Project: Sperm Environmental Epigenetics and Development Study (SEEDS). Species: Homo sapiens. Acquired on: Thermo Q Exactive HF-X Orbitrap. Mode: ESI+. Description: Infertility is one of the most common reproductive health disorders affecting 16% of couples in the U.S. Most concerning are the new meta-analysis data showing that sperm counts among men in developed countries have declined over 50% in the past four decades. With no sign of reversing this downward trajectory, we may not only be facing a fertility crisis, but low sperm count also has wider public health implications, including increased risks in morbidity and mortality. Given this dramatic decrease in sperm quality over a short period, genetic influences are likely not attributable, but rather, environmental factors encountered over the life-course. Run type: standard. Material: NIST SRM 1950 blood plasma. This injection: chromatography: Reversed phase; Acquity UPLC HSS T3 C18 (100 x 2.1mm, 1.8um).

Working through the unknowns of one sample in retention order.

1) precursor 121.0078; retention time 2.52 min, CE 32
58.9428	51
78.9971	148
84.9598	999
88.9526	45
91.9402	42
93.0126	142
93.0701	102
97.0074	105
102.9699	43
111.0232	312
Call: Probably not a sample metabolite as such: calcium adduct ion, CaC4H5N2+. This scan alone may not settle the call. Estimated probability 0.90. The spectrum may be mixed.

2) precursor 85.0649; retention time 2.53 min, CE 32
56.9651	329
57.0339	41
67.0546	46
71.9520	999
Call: Ion formula probably C5H9O+. This spectrum alone may not be enough to confirm it. The spectrum may be mixed.

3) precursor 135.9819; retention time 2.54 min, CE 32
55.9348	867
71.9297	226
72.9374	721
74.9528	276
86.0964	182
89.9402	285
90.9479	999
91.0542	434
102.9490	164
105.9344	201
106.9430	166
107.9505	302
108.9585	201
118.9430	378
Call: Reads as inorganic or metal-containing ion. Estimated probability 0.80. The spectrum may be mixed.

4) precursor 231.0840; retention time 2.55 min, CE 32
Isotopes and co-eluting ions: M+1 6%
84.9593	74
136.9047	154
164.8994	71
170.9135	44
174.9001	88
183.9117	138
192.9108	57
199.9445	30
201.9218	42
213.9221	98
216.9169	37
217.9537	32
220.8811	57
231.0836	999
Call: Reads as inorganic or metal-containing ion. Estimated probability 0.80.

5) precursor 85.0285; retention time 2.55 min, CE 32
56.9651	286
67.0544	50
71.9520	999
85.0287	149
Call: Ion formula probably C4H5O2+. Another ion of the same compound would help confirm this. The spectrum may be mixed.

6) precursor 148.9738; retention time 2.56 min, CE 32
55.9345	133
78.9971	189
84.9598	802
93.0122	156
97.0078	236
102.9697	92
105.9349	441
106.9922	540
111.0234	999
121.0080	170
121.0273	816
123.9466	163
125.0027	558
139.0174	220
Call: Formula: undetermined. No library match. The spectrum may be mixed.

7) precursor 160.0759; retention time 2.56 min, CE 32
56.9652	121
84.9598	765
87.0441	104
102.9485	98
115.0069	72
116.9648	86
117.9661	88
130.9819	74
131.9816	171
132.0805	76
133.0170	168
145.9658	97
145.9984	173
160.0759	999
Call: Ion formula probably C10H10NO+. Possibly formed in the source. The spectrum may be mixed.

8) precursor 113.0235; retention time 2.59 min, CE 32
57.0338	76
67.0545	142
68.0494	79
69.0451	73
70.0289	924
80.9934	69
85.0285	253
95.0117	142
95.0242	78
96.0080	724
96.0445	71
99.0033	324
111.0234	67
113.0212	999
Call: Ion formula probably C5H5O3+. The spectrum may be mixed.

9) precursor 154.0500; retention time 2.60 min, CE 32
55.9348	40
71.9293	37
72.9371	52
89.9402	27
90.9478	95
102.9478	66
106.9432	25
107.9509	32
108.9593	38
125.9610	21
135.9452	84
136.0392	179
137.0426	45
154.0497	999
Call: Likely formula C7H7NO3 ([M+H]+, ion C7H8NO3+). The spectrum may be mixed.

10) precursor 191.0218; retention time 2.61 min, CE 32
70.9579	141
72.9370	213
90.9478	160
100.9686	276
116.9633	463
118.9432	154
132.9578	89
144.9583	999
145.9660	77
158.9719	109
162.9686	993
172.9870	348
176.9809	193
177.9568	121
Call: Ion formula C7H8KN2O2+; adduct and structure open. Another ion of the same compound would help confirm this. Much of the strong signal is not assigned to this ion. The spectrum may be mixed.

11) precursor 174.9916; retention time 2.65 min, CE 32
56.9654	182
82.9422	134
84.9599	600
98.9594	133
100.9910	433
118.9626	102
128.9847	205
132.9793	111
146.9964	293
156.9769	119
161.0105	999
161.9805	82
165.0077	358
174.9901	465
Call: Precursor loses C2H2O3 to 100.9910. Formula: undetermined. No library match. The spectrum may be mixed.

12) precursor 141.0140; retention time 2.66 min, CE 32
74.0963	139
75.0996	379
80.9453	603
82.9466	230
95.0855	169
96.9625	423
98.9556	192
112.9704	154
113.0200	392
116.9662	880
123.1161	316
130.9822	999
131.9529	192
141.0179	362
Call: Reads as inorganic or metal-containing ion. Estimated probability 0.80. The spectrum may be mixed.

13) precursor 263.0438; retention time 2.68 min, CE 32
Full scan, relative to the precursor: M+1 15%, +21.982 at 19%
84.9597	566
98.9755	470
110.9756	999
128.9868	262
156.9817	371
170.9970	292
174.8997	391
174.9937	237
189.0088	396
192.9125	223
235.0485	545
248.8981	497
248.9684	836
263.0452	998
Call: Reads as inorganic or metal-containing ion. Estimated probability 0.65.

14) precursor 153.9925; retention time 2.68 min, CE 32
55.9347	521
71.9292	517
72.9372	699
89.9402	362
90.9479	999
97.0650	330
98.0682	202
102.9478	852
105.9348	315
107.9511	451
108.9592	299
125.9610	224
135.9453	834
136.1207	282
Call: Reads as inorganic or metal-containing ion. Estimated probability 0.80. The spectrum may be mixed.

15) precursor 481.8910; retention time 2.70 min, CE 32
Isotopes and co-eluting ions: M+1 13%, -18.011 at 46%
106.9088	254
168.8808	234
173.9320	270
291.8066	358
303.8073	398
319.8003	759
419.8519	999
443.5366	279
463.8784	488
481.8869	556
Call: Reads as inorganic or metal-containing ion. Estimated probability 0.80.

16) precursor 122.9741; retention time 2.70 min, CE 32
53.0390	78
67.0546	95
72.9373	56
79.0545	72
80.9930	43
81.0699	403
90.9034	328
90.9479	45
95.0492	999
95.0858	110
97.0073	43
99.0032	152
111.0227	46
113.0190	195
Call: Formula: undetermined. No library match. The spectrum may be mixed.

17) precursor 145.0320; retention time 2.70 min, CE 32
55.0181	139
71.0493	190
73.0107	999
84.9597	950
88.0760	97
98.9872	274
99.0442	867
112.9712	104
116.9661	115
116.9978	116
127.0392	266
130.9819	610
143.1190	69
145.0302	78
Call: Ion formula C6H9O2S+; adduct and structure open. Another ion of the same compound would help confirm this. The spectrum may be mixed.

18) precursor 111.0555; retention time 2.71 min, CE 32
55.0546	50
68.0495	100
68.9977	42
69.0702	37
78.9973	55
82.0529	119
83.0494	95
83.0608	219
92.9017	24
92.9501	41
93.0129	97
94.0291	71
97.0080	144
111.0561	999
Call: Likely formula C5H6N2O ([M+H]+, ion C5H7N2O+). Estimated probability 0.80. The spectrum may be mixed.
Peak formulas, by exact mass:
  m/z 55.0546 C4H7+
  m/z 68.0495 C4H6N+
  m/z 83.0608 C4H7N2+
  m/z 94.0291 C5H4NO+
  m/z 111.0561 C5H7N2O+ (precursor)
Candidates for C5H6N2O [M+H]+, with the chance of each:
  Imidazole-4-acetaldehyde, O=CCc1c[nH]cn1 0.25
  not listed 0.75

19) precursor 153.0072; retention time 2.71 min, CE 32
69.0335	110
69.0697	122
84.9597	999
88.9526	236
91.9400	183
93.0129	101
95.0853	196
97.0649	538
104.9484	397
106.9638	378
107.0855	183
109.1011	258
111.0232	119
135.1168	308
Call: Formula: undetermined. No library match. The spectrum may be mixed.

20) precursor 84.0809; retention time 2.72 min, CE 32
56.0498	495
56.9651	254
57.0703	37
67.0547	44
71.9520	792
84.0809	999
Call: Ion formula C5H10N+; adduct and structure open. The spectrum may be mixed.

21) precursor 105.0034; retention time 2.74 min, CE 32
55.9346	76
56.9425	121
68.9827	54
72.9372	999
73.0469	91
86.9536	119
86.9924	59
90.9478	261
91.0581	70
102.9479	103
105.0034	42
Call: Reads as inorganic or metal-containing ion. Estimated probability 0.80. The spectrum may be mixed.

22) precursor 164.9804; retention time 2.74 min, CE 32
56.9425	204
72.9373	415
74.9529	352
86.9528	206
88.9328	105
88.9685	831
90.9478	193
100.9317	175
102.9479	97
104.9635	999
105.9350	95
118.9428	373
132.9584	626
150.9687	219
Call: Reads as inorganic or metal-containing ion. Estimated probability 0.80. The spectrum may be mixed.

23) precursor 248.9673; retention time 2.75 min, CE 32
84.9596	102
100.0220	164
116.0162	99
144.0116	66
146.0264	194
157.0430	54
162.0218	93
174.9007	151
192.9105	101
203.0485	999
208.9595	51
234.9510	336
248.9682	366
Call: Reads as inorganic or metal-containing ion. Estimated probability 0.80. The spectrum may be mixed.

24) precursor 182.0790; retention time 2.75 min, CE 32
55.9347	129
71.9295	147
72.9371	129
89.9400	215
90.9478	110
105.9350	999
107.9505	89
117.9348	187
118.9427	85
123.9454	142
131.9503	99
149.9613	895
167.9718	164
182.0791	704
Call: Reads as inorganic or metal-containing ion. Estimated probability 0.80. The spectrum may be mixed.

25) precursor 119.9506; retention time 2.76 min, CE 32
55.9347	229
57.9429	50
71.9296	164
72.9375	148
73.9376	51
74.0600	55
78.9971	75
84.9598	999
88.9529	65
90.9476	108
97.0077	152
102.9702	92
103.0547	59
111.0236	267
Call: Reads as inorganic or metal-containing ion. Estimated probability 0.80. The spectrum may be mixed.

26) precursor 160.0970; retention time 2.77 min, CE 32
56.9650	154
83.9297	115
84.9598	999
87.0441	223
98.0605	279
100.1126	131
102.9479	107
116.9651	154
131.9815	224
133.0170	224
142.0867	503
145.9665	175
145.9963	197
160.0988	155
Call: Ion formula probably C7H14NO3+. This spectrum alone may not be enough to confirm it. The spectrum may be mixed.

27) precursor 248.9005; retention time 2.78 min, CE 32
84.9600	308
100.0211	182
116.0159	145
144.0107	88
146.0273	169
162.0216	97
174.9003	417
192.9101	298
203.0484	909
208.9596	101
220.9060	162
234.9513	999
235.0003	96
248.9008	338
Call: Reads as inorganic or metal-containing ion. Estimated probability 0.80. The spectrum may be mixed.

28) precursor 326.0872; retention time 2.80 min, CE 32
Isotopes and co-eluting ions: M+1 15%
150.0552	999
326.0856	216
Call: Ion formula probably C14H16NO8+. Estimated probability 0.88.
Peak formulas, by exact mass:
  m/z 150.0552 C8H8NO2+
  m/z 326.0856 C14H16NO8+ (precursor)
Candidates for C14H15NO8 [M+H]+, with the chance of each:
  Dihyroxy-1H-indole glucuronide I, O=C(O)C1OC(Oc2cc3[nH]ccc3cc2O)C(O)C(O)C1O 0.12
  not listed 0.88

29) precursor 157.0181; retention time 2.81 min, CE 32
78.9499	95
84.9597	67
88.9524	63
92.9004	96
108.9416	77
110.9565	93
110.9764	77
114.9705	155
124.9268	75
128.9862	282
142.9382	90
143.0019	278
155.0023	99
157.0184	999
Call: Reads as inorganic or metal-containing ion. Estimated probability 0.80. The spectrum may be mixed.
